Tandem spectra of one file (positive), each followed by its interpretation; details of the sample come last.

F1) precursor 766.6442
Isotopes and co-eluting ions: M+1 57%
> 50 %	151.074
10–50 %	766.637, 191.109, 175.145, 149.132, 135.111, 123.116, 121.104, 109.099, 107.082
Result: Tentative composition C53H84NO2+. It comes off at 7.9 min. CE 20.
Assigned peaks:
  123.116 C9H15+
  149.132 C11H17+
  151.074 C9H11O2+

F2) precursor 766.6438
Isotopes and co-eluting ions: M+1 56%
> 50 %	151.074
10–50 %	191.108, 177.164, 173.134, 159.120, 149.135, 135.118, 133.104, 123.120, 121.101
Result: Tentatively Plastoquinone, CC(C)=CCCC(C)=CCCC(C)=CCCC(C)=CCCC(C)=CCCC(C)=CCCC(C)=CCCC(C)=CCCC(C)=CCC1=CC(=O)C(C)=C(C)C1=O or a related isomer (C53H80O2, [M+NH4]+). Likely class: Prenol lipids. A better scan would help confirm this. It comes off at 7.9 min. CE 20.
Assigned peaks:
  121.101 C9H13+
  135.118 C10H15+
  151.074 C9H11O2+
  173.134 C13H17+
  177.164 C13H21+
  191.108 C12H15O2+
Candidates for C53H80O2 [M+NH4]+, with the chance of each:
  0.28 Plastoquinone, CC(C)=CCCC(C)=CCCC(C)=CCCC(C)=CCCC(C)=CCCC(C)=CCCC(C)=CCCC(C)=CCCC(C)=CCC1=CC(=O)C(C)=C(C)C1=O
  0.05 CC(C)=CCCC(C)=CCCC(C)=CCCC(C)=CCCC(C)=CCCC=C(C)CCC(C)=CCCC(C)=CCCC(C)=CCC1=CC(=O)C(C)=C(C)C1=O
  0.03 CC(C)=CCCC(C)=CCCC(C)=CCCC(C)=CCCC(C)=CCCC(C)=CCCC(C)=CCCC(C)=CCCC(C)=CCCC1=CC(=O)C=C(C)C1=O
  0.64 other

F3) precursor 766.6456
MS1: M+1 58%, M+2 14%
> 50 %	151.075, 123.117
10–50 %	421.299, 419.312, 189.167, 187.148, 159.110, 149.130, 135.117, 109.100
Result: Tentative composition C53H84NO2+. Likely class: Prenol lipids. A better scan would help confirm this. It comes off at 7.9 min. CE 20.
Assigned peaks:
  109.100 C8H13+
  123.117 C9H15+
  135.117 C10H15+
  151.075 C9H11O2+
  187.148 C14H19+

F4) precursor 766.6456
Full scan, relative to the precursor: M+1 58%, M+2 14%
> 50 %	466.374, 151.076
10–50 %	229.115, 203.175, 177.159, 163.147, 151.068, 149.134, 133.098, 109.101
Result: Tentative composition C53H84NO2+. A better scan would help confirm this. Much of the strong signal is not assigned to this ion. It comes off at 7.9 min. CE 20.

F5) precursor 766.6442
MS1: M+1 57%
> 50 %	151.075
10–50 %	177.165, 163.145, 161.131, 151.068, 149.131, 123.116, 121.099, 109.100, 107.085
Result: Ion C53H84NO2+, likely [M+NH4]+ of C53H80O2; structure open. A better scan would help confirm this. It comes off at 7.9 min. CE 20.
Assigned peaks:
  107.085 C8H11+
  109.100 C8H13+
  123.116 C9H15+
  149.131 C11H17+
  151.075 C9H11O2+
  161.131 C12H17+
  177.165 C13H21+
Candidates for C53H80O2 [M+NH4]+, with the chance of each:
  0.33 Plastoquinone, CC(C)=CCCC(C)=CCCC(C)=CCCC(C)=CCCC(C)=CCCC(C)=CCCC(C)=CCCC(C)=CCCC(C)=CCC1=CC(=O)C(C)=C(C)C1=O
  0.03 CC(C)=CCCC(C)=CCCC(C)=CCCC(C)=CCCC(C)=CCCC=C(C)CCC(C)=CCCC(C)=CCCC(C)=CCC1=CC(=O)C(C)=C(C)C1=O
  0.64 other

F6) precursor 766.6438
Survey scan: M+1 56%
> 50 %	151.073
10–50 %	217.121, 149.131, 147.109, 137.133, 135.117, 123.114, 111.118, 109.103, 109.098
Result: Tentative composition C53H84NO2+. A better scan would help confirm this. Much of the strong signal is not assigned to this ion. It comes off at 7.9 min. CE 20.

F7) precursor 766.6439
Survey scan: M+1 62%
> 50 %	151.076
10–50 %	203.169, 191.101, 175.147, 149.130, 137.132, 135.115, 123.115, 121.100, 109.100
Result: Ion C53H84NO2+, likely [M+NH4]+ of C53H80O2; structure open. It comes off at 7.9 min. CE 20.
Assigned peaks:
  109.100 C8H13+
  121.100 C9H13+
  123.115 C9H15+
  135.115 C10H15+
  137.132 C10H17+
  151.076 C9H11O2+
  175.147 C13H19+
Candidates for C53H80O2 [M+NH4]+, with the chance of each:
  0.46 Plastoquinone, CC(C)=CCCC(C)=CCCC(C)=CCCC(C)=CCCC(C)=CCCC(C)=CCCC(C)=CCCC(C)=CCCC(C)=CCC1=CC(=O)C(C)=C(C)C1=O
  0.04 CC(C)=CCCC(C)=CCCC(C)=CCCC(C)=CCCC(C)=CCCC=C(C)CCC(C)=CCCC(C)=CCCC(C)=CCC1=CC(=O)C(C)=C(C)C1=O
  0.50 other

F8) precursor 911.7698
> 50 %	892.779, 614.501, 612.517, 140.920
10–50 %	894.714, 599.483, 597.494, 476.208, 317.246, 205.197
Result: Ion formula C57H103N2O6+; adduct and structure open. This ion alone may not settle the call. It comes off at 7.9 min. CE 20.
Assigned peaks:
  205.197 C15H25+
  599.483 C37H63N2O4+
  612.517 C36H70NO6+

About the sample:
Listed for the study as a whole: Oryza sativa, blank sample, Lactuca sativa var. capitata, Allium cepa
Instrument: Waters Xevo G2 Q-Tof
Run details: organism: Lindera praecox; tissue: fruit
Title: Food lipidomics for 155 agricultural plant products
